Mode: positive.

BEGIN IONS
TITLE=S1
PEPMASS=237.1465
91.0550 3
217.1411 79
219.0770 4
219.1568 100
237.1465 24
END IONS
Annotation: Ion formula probably C12H22NaO3+. Another ion of the same compound would help confirm this. Some main peaks are unassigned, so the spectrum may be mixed. It comes off at 1170 s.

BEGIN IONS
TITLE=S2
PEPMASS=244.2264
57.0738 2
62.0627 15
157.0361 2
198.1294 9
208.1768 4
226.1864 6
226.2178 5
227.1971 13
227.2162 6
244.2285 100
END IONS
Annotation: Ion formula C14H30NO2+; adduct and structure open. It comes off at 1170 s.

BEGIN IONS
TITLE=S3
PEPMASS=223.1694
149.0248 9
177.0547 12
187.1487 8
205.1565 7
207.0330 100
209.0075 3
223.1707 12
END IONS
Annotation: Ion formula probably C14H23O2+. Another ion of the same compound would help confirm this. Some main peaks are unassigned, so the spectrum may be mixed. It comes off at 1173 s.

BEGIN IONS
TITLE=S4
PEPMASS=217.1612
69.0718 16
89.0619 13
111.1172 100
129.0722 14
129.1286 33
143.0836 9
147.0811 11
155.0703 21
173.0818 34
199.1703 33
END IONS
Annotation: Ion formula probably C15H21O+. It comes off at 1178 s.
Assigned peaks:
- 147.0811 C10H11O+ loss of C5H10
- 129.1286 C8H17O+ loss of C7H4
- 111.1172 C8H15+

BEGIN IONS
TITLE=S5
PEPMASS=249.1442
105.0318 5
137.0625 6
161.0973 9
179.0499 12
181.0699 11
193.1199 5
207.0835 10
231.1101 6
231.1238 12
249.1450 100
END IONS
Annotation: Ion formula C13H22NaO3+; adduct and structure open. Another ion of the same compound would help confirm this. It comes off at 1179 s.

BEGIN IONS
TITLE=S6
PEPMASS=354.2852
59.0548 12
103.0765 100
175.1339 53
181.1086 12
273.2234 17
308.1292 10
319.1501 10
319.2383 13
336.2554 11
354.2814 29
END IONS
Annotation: Tentatively CCCCOCCOCCOCOCCOCCOCCCC (C17H36O6, [M+NH4]+). A better scan would help confirm this. It comes off at 1188 s.
Structure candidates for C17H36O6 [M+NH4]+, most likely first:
- CCCCOCCOCCOCOCCOCCOCCCC (0.56)
- not listed (0.44)
Assigned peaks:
- 181.1086 C7H17O5+
- 175.1339 C9H19O3+
- 103.0765 C5H11O2+

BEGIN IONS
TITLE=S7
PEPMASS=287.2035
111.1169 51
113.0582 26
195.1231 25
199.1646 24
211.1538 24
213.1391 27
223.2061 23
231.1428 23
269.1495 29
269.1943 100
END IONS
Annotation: Ion formula probably C19H27O2+. A better scan would help confirm this. It comes off at 1189 s.

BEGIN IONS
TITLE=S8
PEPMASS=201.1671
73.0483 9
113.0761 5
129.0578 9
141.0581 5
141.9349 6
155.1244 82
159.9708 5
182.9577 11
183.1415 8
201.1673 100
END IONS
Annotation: Precursor loses C2H6O to 155.1244. It comes off at 1193 s.

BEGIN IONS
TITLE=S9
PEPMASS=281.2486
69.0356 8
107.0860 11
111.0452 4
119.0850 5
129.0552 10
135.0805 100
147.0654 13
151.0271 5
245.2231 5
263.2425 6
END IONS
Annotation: Ion formula probably C18H33O2+. It comes off at 1197 s.
Assigned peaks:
- 135.0805 C9H11O+
- 119.0850 C9H11+
- 111.0452 C6H7O2+
- 107.0860 C8H11+

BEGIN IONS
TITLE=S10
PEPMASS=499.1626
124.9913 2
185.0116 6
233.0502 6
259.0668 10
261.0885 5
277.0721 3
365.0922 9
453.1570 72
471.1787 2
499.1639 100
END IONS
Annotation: Tentative formulas, best first: C26H28ClN2O6+, score 0.12. Precursor loses CH2O2 to 453.1570. It comes off at 1199 s.

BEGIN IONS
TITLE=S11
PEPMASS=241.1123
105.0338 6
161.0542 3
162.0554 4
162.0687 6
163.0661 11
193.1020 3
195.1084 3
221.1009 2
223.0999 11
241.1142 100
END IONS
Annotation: Tentative formulas, best first: C10H17N4OS+, score 0.09. Precursor loses CH2O2 to 195.1084, C6H6 to 163.0661. It comes off at 1204 s.

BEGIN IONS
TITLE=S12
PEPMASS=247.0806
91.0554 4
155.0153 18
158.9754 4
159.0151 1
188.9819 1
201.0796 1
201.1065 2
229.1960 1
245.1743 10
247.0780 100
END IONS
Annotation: Low-mass fragments fit 91.0554 C7H7+. It comes off at 1206 s.

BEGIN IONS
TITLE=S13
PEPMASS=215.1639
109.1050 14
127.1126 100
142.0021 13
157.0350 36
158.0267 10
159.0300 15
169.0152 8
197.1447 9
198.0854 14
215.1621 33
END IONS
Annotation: Ion formula probably C12H23O3+. It comes off at 1213 s.

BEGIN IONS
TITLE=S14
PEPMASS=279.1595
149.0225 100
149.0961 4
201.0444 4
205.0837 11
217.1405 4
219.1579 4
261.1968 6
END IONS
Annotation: Tentatively Dibutyl phthalate, CCCCOC(=O)c1ccccc1C(=O)OCCCC or a related isomer (C16H22O4, [M+H]+). Class: Benzene and substituted derivatives. It comes off at 1216 s.
Structure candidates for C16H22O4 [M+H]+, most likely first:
- Dibutyl phthalate, CCCCOC(=O)c1ccccc1C(=O)OCCCC (0.39)
- Butyl isobutyl phthalate, CCCCOC(=O)c1ccccc1C(=O)OCC(C)C (0.22)
- Diisobutyl phthalate, CC(C)COC(=O)c1ccccc1C(=O)OCC(C)C (0.05)
- Octyl hydrogen phthalate, CCCCCCCCOC(=O)c1ccccc1C(=O)O (0.05)
- not listed (0.29)
Assigned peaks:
- 149.0225 C8H5O3+

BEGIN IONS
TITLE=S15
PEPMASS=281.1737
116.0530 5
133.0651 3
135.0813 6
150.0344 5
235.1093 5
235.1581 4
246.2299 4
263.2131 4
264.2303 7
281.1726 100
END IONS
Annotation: Ion formula probably C14H26NaO4+. Another ion of the same compound would help confirm this. It comes off at 1216 s.

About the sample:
MS platform: TripleTOF 5600
Method: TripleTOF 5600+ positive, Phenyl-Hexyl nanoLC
Run type: pooled QC
Data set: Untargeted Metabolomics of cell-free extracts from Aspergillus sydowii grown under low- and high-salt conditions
